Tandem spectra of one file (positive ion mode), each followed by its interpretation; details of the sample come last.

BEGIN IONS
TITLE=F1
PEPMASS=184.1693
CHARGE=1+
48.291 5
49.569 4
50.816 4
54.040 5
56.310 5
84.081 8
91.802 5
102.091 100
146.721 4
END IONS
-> Likely formula C11H21NO ([M+H]+, ion C11H22NO+). Confidence 0.77. Eluted at 97 s. Energy setting: 50.
Peak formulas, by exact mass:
- 102.091 C5H12NO+
- 84.081 C5H10N+

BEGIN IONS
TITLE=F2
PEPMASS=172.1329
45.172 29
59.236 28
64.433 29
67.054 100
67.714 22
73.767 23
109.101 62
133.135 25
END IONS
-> Composition C9H18NO2+; not identified further. Confidence 0.99. Eluted at 97 s. Energy setting: 50.
Peak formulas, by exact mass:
- 109.101 C8H13+
- 67.054 C5H7+

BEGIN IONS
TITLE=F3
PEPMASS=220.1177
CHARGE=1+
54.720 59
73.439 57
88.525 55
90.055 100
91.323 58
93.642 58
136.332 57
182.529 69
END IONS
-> Composition C9H18NO5+; not identified further. A better scan would help confirm this. Much of the strong signal is not assigned to this ion. Eluted at 97 s. Energy setting: 50.

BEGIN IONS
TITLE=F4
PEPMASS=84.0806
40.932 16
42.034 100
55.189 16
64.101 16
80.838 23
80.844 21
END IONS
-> Composition C5H10N+; not identified further. A better scan would help confirm this. Confidence 0.98. Eluted at 97 s. Energy setting: 50.
Chance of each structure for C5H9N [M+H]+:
- 0.08 Pentanenitrile, CCCCC#N
- 0.03 Isovaleronitrile, CC(C)CC#N
- 0.89 none of these
Peak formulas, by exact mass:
- 42.034 C2H4N+

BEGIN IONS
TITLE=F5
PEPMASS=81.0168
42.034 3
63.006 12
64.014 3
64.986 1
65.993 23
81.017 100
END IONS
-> Neutral losses: H2O to 63.006. Small ions: 42.034 C2H4N+. Eluted at 97 s. Energy setting: 50.

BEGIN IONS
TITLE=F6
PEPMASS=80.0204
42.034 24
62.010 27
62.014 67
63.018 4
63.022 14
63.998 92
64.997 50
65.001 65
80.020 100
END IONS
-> No confident match or formula. The spectrum may be mixed. Eluted at 98 s. Energy setting: 50.

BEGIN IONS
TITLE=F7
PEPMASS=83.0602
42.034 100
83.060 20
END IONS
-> Composition C4H7N2+; not identified further. A better scan would help confirm this. Confidence 0.98. Eluted at 98 s. Energy setting: 50.
Peak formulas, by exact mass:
- 83.060 C4H7N2+ precursor
- 42.034 C2H4N+

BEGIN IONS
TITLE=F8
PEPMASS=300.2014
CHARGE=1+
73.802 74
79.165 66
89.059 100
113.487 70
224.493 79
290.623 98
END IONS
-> Composition C12H30NO7+; not identified further. A better scan would help confirm this. Much of the strong signal is not assigned to this ion. Eluted at 98 s. Energy setting: 50.

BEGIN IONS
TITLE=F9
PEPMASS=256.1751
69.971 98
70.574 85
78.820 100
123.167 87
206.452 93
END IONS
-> Tentative composition C10H26NO6+. A better scan would help confirm this. Much of the strong signal is not assigned to this ion. Eluted at 98 s. Energy setting: 50.

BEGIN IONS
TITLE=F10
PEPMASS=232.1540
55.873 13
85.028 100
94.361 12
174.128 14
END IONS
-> Composition C11H22NO4+; not identified further. A better scan would help confirm this. Confidence 0.97. Eluted at 99 s. Energy setting: 50.
Peak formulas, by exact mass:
- 85.028 C4H5O2+

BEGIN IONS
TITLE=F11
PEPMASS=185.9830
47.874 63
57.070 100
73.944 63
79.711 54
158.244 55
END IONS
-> Reads as inorganic or metal-containing ion. A better scan would help confirm this. Confidence 0.78. The spectrum may be mixed. Eluted at 99 s. Energy setting: 50.

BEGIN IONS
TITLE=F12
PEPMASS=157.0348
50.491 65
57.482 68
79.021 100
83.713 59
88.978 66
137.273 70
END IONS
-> Composition C4H13O2S2+; not identified further. A better scan would help confirm this. Much of the strong signal is not assigned to this ion. Eluted at 99 s. Energy setting: 50.

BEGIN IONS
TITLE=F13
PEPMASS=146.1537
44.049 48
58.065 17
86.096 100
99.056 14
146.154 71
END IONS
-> Likely formula C8H19NO ([M+H]+, ion C8H20NO+). Class: Organonitrogen compounds. Confidence 0.85. Eluted at 99 s. Energy setting: 50.
Peak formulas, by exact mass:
- 146.154 C8H20NO+ precursor
- 86.096 C5H12N+
- 58.065 C3H8N+
- 44.049 C2H6N+

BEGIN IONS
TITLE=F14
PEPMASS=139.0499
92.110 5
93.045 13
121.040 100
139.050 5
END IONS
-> Tentatively Urocanic acid, O=C(O)C=Cc1cnc[nH]1 (C6H6N2O2, [M+H]+). Confidence 0.53. Eluted at 100 s. Energy setting: 50.
Chance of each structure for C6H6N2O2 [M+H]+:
- 0.53 Urocanic acid, O=C(O)C=Cc1cnc[nH]1
- 0.05 2-aminonicotinic acid, Nc1ncccc1C(=O)O
- 0.03 Nicoxamat, O=C(NO)c1cccnc1
- 0.39 none of these
Peak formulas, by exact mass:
- 139.050 C6H7N2O2+ precursor
- 121.040 C6H5N2O+
- 93.045 C5H5N2+

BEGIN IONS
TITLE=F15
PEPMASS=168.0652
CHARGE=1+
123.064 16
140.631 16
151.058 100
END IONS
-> Tentative composition C8H10NO3+. Much of the strong signal is not assigned to this ion. Eluted at 100 s. Energy setting: 50.

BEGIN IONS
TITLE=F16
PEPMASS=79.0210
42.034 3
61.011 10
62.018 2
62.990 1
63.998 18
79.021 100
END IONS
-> Likely Dimethyl sulfoxide, C[S+](C)[O-] (C2H6OS, [M+H]+). Confidence 0.89. Eluted at 100 s. Energy setting: 50.
Chance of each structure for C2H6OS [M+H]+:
- 0.89 Dimethyl sulfoxide, C[S+](C)[O-]
- 0.11 none of these
Peak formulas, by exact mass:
- 79.021 C2H7OS+ precursor
- 62.990 CH3OS+
- 61.011 C2H5S+

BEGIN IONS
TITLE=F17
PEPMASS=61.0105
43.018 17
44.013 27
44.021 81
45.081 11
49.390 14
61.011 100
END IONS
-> Composition C2H5S+; not identified further. This ion alone may not settle the call. The spectrum may be mixed. Eluted at 100 s. Energy setting: 50.

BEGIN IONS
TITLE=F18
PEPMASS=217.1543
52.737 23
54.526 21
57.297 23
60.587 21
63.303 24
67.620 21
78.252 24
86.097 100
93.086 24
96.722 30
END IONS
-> Composition C10H21N2O3+; not identified further. A better scan would help confirm this. Much of the strong signal is not assigned to this ion. Eluted at 100 s. Energy setting: 50.

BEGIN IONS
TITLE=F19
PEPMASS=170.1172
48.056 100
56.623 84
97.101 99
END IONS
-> Composition C9H16NO2+; not identified further. A better scan would help confirm this. Eluted at 100 s. Energy setting: 50.

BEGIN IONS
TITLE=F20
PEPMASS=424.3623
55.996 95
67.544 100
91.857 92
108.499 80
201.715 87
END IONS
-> Tentative composition C22H50NO6+. A better scan would help confirm this. Much of the strong signal is not assigned to this ion. Eluted at 100 s. Energy setting: 50.

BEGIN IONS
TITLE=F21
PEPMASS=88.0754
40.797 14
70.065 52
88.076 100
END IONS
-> Composition C4H10NO+; not identified further. A better scan would help confirm this. Confidence 0.98. Eluted at 101 s. Energy setting: 50.
Chance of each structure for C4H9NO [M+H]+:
- 0.07 2-(1-Aziridinyl)ethanol, OCCN1CC1
- 0.04 1-aminocyclobutan-1-ol, NC1(O)CCC1
- 0.03 1-(methylamino)prop-2-en-1-ol, C=CC(O)NC
- 0.86 none of these
Peak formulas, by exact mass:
- 88.076 C4H10NO+ precursor
- 70.065 C4H8N+

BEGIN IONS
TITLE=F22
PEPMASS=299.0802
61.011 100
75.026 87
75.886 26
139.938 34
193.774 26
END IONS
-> Tentatively 5'-Methylthioinosine, CSCC1OC(n2cnc3c(=O)[nH]cnc32)C(O)C1O (C11H14N4O4S, [M+H]+). Class: 5'-deoxyribonucleosides. Confidence 0.65. Eluted at 101 s. Energy setting: 50.
Chance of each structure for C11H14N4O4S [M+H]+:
- 0.65 5'-Methylthioinosine, CSCC1OC(n2cnc3c(=O)[nH]cnc32)C(O)C1O
- 0.35 none of these
Peak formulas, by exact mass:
- 75.026 C3H7S+
- 61.011 C2H5S+

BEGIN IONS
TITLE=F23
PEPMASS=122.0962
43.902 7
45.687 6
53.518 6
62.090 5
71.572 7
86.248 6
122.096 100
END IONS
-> Composition C8H12N+; not identified further. A better scan would help confirm this. Eluted at 101 s. Energy setting: 50.

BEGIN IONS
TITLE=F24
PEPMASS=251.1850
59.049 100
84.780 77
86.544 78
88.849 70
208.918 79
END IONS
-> Composition C12H27O5+; not identified further. A better scan would help confirm this. Much of the strong signal is not assigned to this ion. Eluted at 101 s. Energy setting: 50.

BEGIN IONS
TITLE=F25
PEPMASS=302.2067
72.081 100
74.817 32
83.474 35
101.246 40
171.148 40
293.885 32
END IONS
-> Tentative composition C14H28N3O4+. Eluted at 101 s. Energy setting: 50.

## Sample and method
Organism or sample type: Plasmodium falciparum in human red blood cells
Mass spectrometer: Thermo Orbitrap Exploris 240
Time: 12 h
Material: red blood cells
Treatment: vehicle (DMSO)
Strain: PfD7-GFP
Health: infected
Sample: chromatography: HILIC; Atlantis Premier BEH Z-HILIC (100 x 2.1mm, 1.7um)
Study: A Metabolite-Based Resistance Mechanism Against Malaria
